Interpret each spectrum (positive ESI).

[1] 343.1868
116.0709 / 1.00 = C5H10NO2+
343.1867 / 0.89 = C16H27N2O6+ (precursor)
86.0966 / 0.39 = C5H12N+
231.0977 / 0.19 = C9H15N2O5+
70.0655 / 0.18 = C4H8N+
229.1185 / 0.10 = C10H17N2O4+
183.1132 / 0.08 = C9H15N2O2+
201.1239 / 0.08 = C9H17N2O3+
196.0611 / 0.05 = C9H10NO4+
163.0756 / 0.05 = C10H11O2+
101.0598 / 0.05 = C5H9O2+
226.1074 / 0.05 = C11H16NO4+
243.1341 / 0.04 = C11H19N2O4+
111.0554 / 0.03
105.0337 / 0.03
197.0750 / 0.03
84.0808 / 0.02
213.0872 / 0.02
117.0742 / 0.02
72.0810 / 0.02
89.0598 / 0.02
130.0867 / 0.02
Call: Ion formula probably C16H27N2O6+. This ion alone may not settle the call. RT = 0.9 min

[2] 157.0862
97.0649 / 1.00 = C6H9O+
139.0757 / 0.16 = C8H11O2+
111.0807 / 0.15 = C7H11O+
112.0759 / 0.13
157.0861 / 0.12 = C8H13O3+ (precursor)
98.0683 / 0.07
55.0184 / 0.05 = C3H3O+
87.0442 / 0.04 = C4H7O2+
125.0028 / 0.03
106.9921 / 0.02
128.9510 / 0.02
Call: C8H13O3+; most likely C8H12O3 as [M+H]+. No structure assigned. RT = 0.9 min.
Structure candidates for C8H12O3 [M+H]+, most likely first: 6-(2-oxopropyl)oxan-2-one, CC(=O)CC1CCCC(=O)O1: 0.14; 5-butanoyloxolan-2-one, CCCC(=O)C1CCC(=O)O1: 0.08; 3-(3-oxobutyl)oxolan-2-one, CC(=O)CCC1CCOC1=O: 0.04; something else: 0.74

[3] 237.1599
237.1599 / 1.00 = C13H21N2O2+ (precursor)
137.1077 / 0.75 = C8H13N2+
101.0599 / 0.58 = C5H9O2+
138.0554 / 0.42 = C7H8NO2+
55.0548 / 0.35 = C4H7+
179.1181 / 0.21 = C10H15N2O+
192.0658 / 0.14
175.1233 / 0.13 = C11H15N2+
148.1124 / 0.12 = C10H14N+
83.0493 / 0.11 = C5H7O+
132.0481 / 0.09
193.1339 / 0.07 = C11H17N2O+
59.0496 / 0.07 = C3H7O+
192.1017 / 0.05 = C11H14NO2+
138.1111 / 0.04
220.1447 / 0.04
87.0442 / 0.04 = C4H7O2+
221.1400 / 0.03
111.0444 / 0.03 = C6H7O2+
84.0809 / 0.03 = C5H10N+
137.0713 / 0.03 = C7H9N2O+
102.0632 / 0.03
192.1497 / 0.03
178.0865 / 0.03
133.0320 / 0.03
139.0868 / 0.02
193.0973 / 0.02
219.1132 / 0.02
155.1070 / 0.02
136.0760 / 0.02
122.0603 / 0.02
89.0597 / 0.02
174.0583 / 0.02
86.0602 / 0.02
139.0586 / 0.02
90.9767 / 0.02
Call: Ion formula probably C13H21N2O2+. RT = 0.8 min

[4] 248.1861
188.0921 / 1.00
142.0866 / 0.98
167.1069 / 0.61 = C10H15O2+
206.1027 / 0.46
185.1177 / 0.44 = C10H17O3+
155.1068 / 0.41 = C9H15O2+
170.0813 / 0.36
100.0758 / 0.34 = C5H10NO+
85.0649 / 0.32 = C5H9O+
109.0651 / 0.32 = C7H9O+
116.0709 / 0.29 = C5H10NO2+
101.0600 / 0.23 = C5H9O2+
127.0757 / 0.21 = C7H11O2+
202.1079 / 0.20
156.1021 / 0.17
184.0971 / 0.17
112.0759 / 0.17 = C6H10NO+
125.0964 / 0.15 = C8H13O+
86.0965 / 0.15 = C5H12N+
135.0920 / 0.13
132.1022 / 0.12 = C6H14NO2+
70.0654 / 0.12 = C4H8N+
107.0858 / 0.12 = C8H11+
104.0528 / 0.11
149.0963 / 0.11 = C10H13O+
149.0712 / 0.11
195.1021 / 0.10
55.0547 / 0.10 = C4H7+
99.0441 / 0.10 = C5H7O2+
130.0867 / 0.09 = C6H12NO2+
212.0921 / 0.09
121.1014 / 0.09 = C9H13+
113.0961 / 0.09 = C7H13O+
160.0972 / 0.08 = C7H14NO3+
168.1104 / 0.08
97.0650 / 0.08 = C6H9O+
Call: Ion formula probably C12H26NO4+. This scan alone may not settle the call. RT = 0.8 min

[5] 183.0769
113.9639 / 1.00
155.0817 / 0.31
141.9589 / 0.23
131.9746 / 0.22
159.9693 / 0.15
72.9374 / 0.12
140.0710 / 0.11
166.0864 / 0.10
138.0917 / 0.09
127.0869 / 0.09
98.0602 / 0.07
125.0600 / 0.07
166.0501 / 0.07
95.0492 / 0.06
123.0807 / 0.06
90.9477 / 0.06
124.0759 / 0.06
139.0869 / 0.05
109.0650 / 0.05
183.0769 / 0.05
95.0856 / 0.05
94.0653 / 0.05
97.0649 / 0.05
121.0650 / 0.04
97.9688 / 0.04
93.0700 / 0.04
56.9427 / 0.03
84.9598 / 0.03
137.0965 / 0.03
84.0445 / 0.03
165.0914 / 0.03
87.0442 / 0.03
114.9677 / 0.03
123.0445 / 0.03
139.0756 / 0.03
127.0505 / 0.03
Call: Ion formula C8H11N2O3+; adduct and structure open. This ion alone may not settle the call. Some main peaks are unassigned, so the spectrum may be mixed. RT = 0.8 min

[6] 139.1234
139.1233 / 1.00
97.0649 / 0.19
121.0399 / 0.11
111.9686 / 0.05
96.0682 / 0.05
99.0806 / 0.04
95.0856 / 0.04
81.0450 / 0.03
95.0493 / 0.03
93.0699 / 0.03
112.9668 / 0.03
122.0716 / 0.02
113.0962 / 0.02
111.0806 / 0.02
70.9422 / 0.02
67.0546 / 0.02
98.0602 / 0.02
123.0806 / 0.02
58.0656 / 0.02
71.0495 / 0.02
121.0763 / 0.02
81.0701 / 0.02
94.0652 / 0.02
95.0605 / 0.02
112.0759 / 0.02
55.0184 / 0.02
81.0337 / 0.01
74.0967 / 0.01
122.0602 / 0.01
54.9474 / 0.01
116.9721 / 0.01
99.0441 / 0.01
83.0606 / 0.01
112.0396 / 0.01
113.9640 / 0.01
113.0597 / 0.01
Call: Ion formula probably C8H15N2+. This spectrum alone may not be enough to confirm it. RT = 0.8 min

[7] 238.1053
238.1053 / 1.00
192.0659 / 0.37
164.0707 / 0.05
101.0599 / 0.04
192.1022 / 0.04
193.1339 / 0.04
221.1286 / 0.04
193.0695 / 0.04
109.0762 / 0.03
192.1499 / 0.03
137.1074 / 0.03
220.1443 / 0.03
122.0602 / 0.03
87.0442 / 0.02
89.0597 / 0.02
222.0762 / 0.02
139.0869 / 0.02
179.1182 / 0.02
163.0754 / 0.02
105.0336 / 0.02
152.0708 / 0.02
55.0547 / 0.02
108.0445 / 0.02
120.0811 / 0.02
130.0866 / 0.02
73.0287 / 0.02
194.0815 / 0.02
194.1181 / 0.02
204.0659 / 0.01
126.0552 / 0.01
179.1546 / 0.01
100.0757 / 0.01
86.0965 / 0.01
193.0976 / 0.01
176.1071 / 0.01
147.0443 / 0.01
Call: Ion formula probably C10H17NNaO4+. This ion alone may not settle the call. RT = 0.8 min

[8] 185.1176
109.0650 / 1.00 = C7H9O+
126.0916 / 0.88
113.0962 / 0.43 = C7H13O+
121.0650 / 0.41 = C8H9O+
125.0964 / 0.33 = C8H13O+
55.0184 / 0.33 = C3H3O+
141.0913 / 0.32 = C8H13O2+
97.0649 / 0.31 = C6H9O+
107.0857 / 0.30 = C8H11+
167.1068 / 0.30 = C10H15O2+
85.0649 / 0.29 = C5H9O+
85.0285 / 0.27 = C4H5O2+
98.0602 / 0.27
95.0856 / 0.25 = C7H11+
79.0544 / 0.24 = C6H7+
73.0287 / 0.23 = C3H5O2+
125.0600 / 0.22 = C7H9O2+
168.1022 / 0.21
93.0700 / 0.20 = C7H9+
149.0599 / 0.20
155.1069 / 0.18 = C9H15O2+
81.0701 / 0.18 = C6H9+
125.1075 / 0.17
123.0807 / 0.17 = C8H11O+
107.0493 / 0.17 = C7H7O+
127.0756 / 0.17 = C7H11O2+
166.0864 / 0.15
84.9598 / 0.14
149.0963 / 0.14 = C10H13O+
138.0917 / 0.12
131.0859 / 0.11 = C10H11+
126.0554 / 0.11
139.0757 / 0.10 = C8H11O2+
167.0704 / 0.10
121.1014 / 0.09 = C9H13+
87.0442 / 0.09 = C4H7O2+
Call: C10H17O3+; most likely C10H16O3 as [M+H]+. No structure assigned. RT = 0.8 min

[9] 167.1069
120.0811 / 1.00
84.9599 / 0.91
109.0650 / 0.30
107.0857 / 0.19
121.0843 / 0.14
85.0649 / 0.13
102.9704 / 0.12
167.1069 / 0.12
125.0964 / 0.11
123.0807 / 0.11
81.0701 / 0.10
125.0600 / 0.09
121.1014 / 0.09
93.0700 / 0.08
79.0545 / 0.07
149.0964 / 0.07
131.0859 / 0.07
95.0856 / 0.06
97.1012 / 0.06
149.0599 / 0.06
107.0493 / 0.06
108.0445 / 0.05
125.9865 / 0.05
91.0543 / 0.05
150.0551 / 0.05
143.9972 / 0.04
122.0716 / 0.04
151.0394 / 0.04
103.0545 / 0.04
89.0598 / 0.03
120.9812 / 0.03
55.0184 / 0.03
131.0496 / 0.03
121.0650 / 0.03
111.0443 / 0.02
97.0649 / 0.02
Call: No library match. No formula scored well. Losses from the precursor: C2H2O to 125.0964, C2H4O2 to 107.0857. By mass alone: 149.0964 C10H13O+, 125.0964 C8H13O+, 125.0600 C7H9O2+, 123.0807 C8H11O+, 121.1014 C9H13+, 120.0811 C8H10N+, 109.0650 C7H9O+, 107.0857 C8H11+, 107.0493 C7H7O+, 97.1012 C7H13+, 95.0856 C7H11+, 93.0700 C7H9+, 85.0649 C5H9O+, 81.0701 C6H9+, 79.0545 C6H7+. RT = 0.8 min

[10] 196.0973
196.0973 / 1.00 = C10H14NO3+ (precursor)
168.1021 / 0.47 = C9H14NO2+
97.0761 / 0.40
89.0598 / 0.31 = C4H9O2+
101.0599 / 0.30 = C5H9O2+
96.0444 / 0.22 = C5H6NO+
179.1182 / 0.17
55.0548 / 0.16 = C4H7+
133.0763 / 0.14
73.0287 / 0.13 = C3H5O2+
178.0865 / 0.12 = C10H12NO2+
95.0604 / 0.12
150.0917 / 0.11 = C9H12NO+
83.0493 / 0.11 = C5H7O+
151.0391 / 0.10 = C8H7O3+
137.0602 / 0.10 = C8H9O2+
177.1026 / 0.09
117.0548 / 0.09 = C5H9O3+
179.0705 / 0.09 = C10H11O3+
136.0761 / 0.08 = C8H10NO+
133.0860 / 0.07
98.0713 / 0.06
179.0818 / 0.06
87.0442 / 0.06 = C4H7O2+
59.0496 / 0.05 = C3H7O+
85.0285 / 0.05 = C4H5O2+
169.1053 / 0.05
152.0710 / 0.05 = C8H10NO2+
109.0650 / 0.05 = C7H9O+
168.0656 / 0.05 = C8H10NO3+
151.0755 / 0.04 = C9H11O2+
137.0714 / 0.04
150.0553 / 0.04 = C8H8NO2+
95.0490 / 0.04 = C6H7O+
180.0656 / 0.04 = C9H10NO3+
151.0868 / 0.04
Call: Ion formula probably C10H14NO3+. RT = 0.8 min

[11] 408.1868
167.0705 / 1.00 = C9H11O3+
211.0968 / 0.14 = C11H15O4+
229.1075 / 0.10 = C11H17O5+
168.0738 / 0.08
193.0863 / 0.06 = C11H13O3+
85.0286 / 0.03
181.0863 / 0.03
Call: [M+NH4]+ of C17H26O10; a weak lead is COc1cc(CC(O)CO)cc(OC)c1OC1OC(CO)C(O)C(O)C1O or something close to it. RT = 0.9 min.
Structure candidates for C17H26O10 [M+NH4]+, most likely first: COc1cc(CC(O)CO)cc(OC)c1OC1OC(CO)C(O)C(O)C1O: 0.53; Todatriol glucoside, COc1cc(CC(O)COC2OC(CO)C(O)C(O)C2O)cc(O)c1OC: 0.10; COc1cc(CC(O)COC2OC(CO)C(O)C(O)C2O)cc(OC)c1O: 0.06; something else: 0.31

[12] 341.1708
341.1704 / 1.00 = C16H25N2O6+ (precursor)
211.1081 / 0.33 = C10H15N2O3+
111.0555 / 0.32 = C5H7N2O+
101.0599 / 0.18 = C5H9O2+
295.1652 / 0.10 = C15H23N2O4+
55.0547 / 0.08 = C4H7+
241.1181 / 0.07 = C11H17N2O4+
197.0749 / 0.05
212.1110 / 0.04
117.0911 / 0.04 = C6H13O2+
85.0649 / 0.03 = C5H9O+
83.0492 / 0.03 = C5H7O+
110.0712 / 0.03
226.1072 / 0.03 = C11H16NO4+
163.0754 / 0.03 = C10H11O2+
225.0692 / 0.02
193.0972 / 0.02 = C10H13N2O2+
70.0654 / 0.02 = C4H8N+
156.0767 / 0.02
122.0711 / 0.02
118.0862 / 0.02 = C5H12NO2+
325.1764 / 0.02
127.0754 / 0.02 = C7H11O2+
140.0687 / 0.02
93.0446 / 0.02 = C5H5N2+
127.0393 / 0.01 = C6H7O3+
296.1974 / 0.01
182.0937 / 0.01
289.1555 / 0.01
296.1691 / 0.01
84.0808 / 0.01 = C5H10N+
146.0924 / 0.01
210.1241 / 0.01
181.0979 / 0.01
100.0755 / 0.01
95.0604 / 0.01
Call: [M+H]+ of C16H24N2O6; best candidate, uncertain: Miridesap, O=C(O)C1CCCN1C(=O)CCCCC(=O)N1CCCC1C(=O)O. This scan alone may not settle the call. RT = 0.9 min.
Structure candidates for C16H24N2O6 [M+H]+, most likely first: Miridesap, O=C(O)C1CCCN1C(=O)CCCCC(=O)N1CCCC1C(=O)O: 0.53; something else: 0.47

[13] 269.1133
140.0710 / 1.00 = C7H10NO2+
211.1444 / 0.60
269.1127 / 0.32 = C12H17N2O5+ (precursor)
184.0609 / 0.24 = C8H10NO4+
223.1080 / 0.17 = C11H15N2O3+
183.1496 / 0.16
98.0602 / 0.14 = C5H8NO+
138.0553 / 0.14 = C7H8NO2+
253.1660 / 0.13
128.0708 / 0.07 = C6H10NO2+
141.0743 / 0.07
101.0598 / 0.06 = C5H9O2+
122.0603 / 0.06 = C7H8NO+
104.1071 / 0.05
169.0974 / 0.05 = C8H13N2O2+
112.0759 / 0.05 = C6H10NO+
251.1019 / 0.05
207.1133 / 0.04
55.0547 / 0.04
86.0601 / 0.04
70.0655 / 0.03
94.0653 / 0.03
142.0502 / 0.03
222.1127 / 0.03
87.0441 / 0.03
251.1395 / 0.03
97.0760 / 0.03
161.1072 / 0.03
183.1132 / 0.03
60.0561 / 0.02
89.0598 / 0.02
251.1762 / 0.02
123.0443 / 0.02
124.0759 / 0.02
223.1442 / 0.02
111.0443 / 0.02
Call: C12H17N2O5+; most likely C12H16N2O5 as [M+H]+. No structure assigned. Class: Carboxylic acids and derivatives. This scan alone may not settle the call. RT = 0.8 min

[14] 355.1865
355.1866 / 1.00 = C17H27N2O6+ (precursor)
255.1340 / 0.14 = C12H19N2O4+
155.0817 / 0.08 = C7H11N2O2+
101.0599 / 0.05 = C5H9O2+
55.0547 / 0.04 = C4H7+
137.0710 / 0.02 = C7H9N2O+
256.1374 / 0.02
237.1227 / 0.01
181.0973 / 0.01 = C9H13N2O2+
70.0655 / 0.01 = C4H8N+
182.0817 / 0.01 = C9H12NO3+
295.1651 / 0.01 = C15H23N2O4+
110.0715 / 0.01
195.1127 / 0.01 = C10H15N2O2+
209.1290 / 0.01 = C11H17N2O2+
325.3603 / 0.01
116.0708 / 0.01 = C5H10NO2+
95.0604 / 0.01 = C5H7N2+
122.0715 / 0.01
83.0493 / 0.01 = C5H7O+
164.0710 / 0.01 = C9H10NO2+
109.0764 / 0.01 = C6H9N2+
183.0773 / 0.01 = C8H11N2O3+
91.8909 / 0.01
130.0865 / 0.01 = C6H12NO2+
316.0932 / 0.01
311.1970 / 0.01 = C16H27N2O4+
59.0495 / 0.01 = C3H7O+
81.0451 / 0.01 = C4H5N2+
126.1107 / 0.01
51.9923 / 0.01
86.9549 / 0.01
225.1217 / 0.01
150.8172 / 0.01
94.0652 / 0.01 = C6H8N+
82.0653 / 0.01 = C5H8N+
Call: Ion formula probably C17H27N2O6+. This scan alone may not settle the call. RT = 0.8 min

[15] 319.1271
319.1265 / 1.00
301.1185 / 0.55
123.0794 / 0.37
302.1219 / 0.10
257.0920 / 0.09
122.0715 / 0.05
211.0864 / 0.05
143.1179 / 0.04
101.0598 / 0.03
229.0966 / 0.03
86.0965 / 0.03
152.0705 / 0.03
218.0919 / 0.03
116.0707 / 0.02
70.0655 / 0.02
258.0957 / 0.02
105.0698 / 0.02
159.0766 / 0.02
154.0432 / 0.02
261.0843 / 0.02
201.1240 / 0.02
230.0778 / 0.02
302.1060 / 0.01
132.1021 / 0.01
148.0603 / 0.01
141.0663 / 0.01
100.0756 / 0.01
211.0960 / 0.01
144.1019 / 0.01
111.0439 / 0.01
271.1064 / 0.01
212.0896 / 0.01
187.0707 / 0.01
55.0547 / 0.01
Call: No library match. No formula scored well. By mass alone: 152.0705 C8H10NO2+, 143.1179 C7H15N2O+, 122.0715 C6H8N3+, 101.0598 C5H9O2+, 86.0965 C5H12N+. RT = 0.8 min

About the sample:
Organism: Homo sapiens
Instrument: Q Exactive
Study design: Untargeted LC-MS metabolomics of human stool samples from an Alzheimer's disease research center cohort.
Material: stool
Title: U19 Stanford ADRC Samples
